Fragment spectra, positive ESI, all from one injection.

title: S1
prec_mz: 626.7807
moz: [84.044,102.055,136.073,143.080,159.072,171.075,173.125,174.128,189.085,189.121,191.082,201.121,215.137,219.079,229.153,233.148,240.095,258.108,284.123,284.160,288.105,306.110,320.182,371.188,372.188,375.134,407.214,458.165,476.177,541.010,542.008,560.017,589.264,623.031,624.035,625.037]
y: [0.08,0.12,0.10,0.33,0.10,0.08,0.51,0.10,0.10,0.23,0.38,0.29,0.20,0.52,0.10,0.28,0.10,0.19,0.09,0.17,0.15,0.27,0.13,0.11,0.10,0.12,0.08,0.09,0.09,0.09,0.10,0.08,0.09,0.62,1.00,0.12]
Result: Small ions: 102.055 C4H8NO2+, 84.044 C4H6NO+. Formula: undetermined. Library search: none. RT = 2.7 min

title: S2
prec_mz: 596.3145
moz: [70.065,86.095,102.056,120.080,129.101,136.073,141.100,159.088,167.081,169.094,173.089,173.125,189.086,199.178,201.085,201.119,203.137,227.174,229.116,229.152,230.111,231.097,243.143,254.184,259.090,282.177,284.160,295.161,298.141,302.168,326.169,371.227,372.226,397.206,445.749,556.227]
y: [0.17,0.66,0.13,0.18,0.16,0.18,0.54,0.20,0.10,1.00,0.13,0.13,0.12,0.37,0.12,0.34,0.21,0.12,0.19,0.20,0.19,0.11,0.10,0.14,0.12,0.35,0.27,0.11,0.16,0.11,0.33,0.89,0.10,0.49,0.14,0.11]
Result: Small ions: 120.080 C8H10N+, 86.095 C5H12N+, 70.065 C4H8N+. Often a marker: 120.080 (phenylalanine immonium), 86.095 (leucine or isoleucine immonium), 70.065 (proline immonium); isomers are possible. Formula: undetermined. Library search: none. RT = 3.3 min

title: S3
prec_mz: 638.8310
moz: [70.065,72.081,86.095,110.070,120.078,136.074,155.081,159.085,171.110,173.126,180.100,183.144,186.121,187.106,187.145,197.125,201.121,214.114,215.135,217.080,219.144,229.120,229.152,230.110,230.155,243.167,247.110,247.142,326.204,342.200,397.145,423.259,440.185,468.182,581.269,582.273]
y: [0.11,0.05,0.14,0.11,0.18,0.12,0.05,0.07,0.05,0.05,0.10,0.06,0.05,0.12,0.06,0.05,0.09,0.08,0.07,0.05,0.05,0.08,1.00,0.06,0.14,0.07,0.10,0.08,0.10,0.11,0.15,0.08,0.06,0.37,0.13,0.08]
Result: Small ions: 86.095 C5H12N+, 70.065 C4H8N+. Formula: undetermined. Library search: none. RT = 3.6 min

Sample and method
Sample origin: Mus musculus
Acquired on: impact
Preparation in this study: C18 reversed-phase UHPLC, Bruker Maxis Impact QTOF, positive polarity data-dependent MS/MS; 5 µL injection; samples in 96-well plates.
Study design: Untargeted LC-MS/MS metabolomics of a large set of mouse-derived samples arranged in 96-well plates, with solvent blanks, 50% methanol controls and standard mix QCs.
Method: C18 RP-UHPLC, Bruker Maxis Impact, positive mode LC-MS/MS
